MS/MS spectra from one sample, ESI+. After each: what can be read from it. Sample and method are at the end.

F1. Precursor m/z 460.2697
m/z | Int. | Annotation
69.008 | 46 | 
90.977 | 112 | 
91.892 | 63 | 
119.086 | 999 | C9H11+
135.081 | 259 | C9H11O+
184.890 | 80 | 
209.804 | 49 | 
210.898 | 49 | 
231.891 | 58 | 
271.913 | 51 | 
300.055 | 51 | 
336.945 | 45 | 
387.137 | 59 | 
398.813 | 55 | 
ID: Ion formula C26H38NO6+; adduct and structure open. This scan alone may not settle the call. (p = 0.90). tR 399 s.

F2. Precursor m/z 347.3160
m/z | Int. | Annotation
64.978 | 125 | 
73.029 | 62 | C3H5O2+
80.948 | 97 | 
89.060 | 999 | 
90.977 | 710 | 
91.892 | 71 | 
107.070 | 68 | C4H11O3+
133.086 | 173 | 
151.097 | 859 | C6H15O4+
152.100 | 56 | 
158.964 | 115 | 
184.889 | 48 | 
191.177 | 49 | 
238.908 | 72 | 
ID: Likely 2-[2-(2-tetradecoxyethoxy)ethoxy]ethanol, CCCCCCCCCCCCCCOCCOCCOCCO or a close isomer (C20H42O4, [M+H]+). (p = 0.73). tR 400 s.
Ranked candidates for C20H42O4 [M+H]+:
- 2-[2-(2-tetradecoxyethoxy)ethoxy]ethanol, CCCCCCCCCCCCCCOCCOCCOCCO: 73%
- other: 27%

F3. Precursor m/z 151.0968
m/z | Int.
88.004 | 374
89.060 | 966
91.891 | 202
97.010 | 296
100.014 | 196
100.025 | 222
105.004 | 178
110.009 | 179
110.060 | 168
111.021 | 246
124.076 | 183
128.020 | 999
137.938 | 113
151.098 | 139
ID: Ion formula C6H15O4+; adduct and structure open. Some main peaks are unassigned, so the spectrum may be mixed. tR 399 s.

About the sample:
Organism: Homo sapiens
Instrument: Q Exactive
Material: serum
Title: U19 T1000 Serum Untargeted Metabolomics
Keywords: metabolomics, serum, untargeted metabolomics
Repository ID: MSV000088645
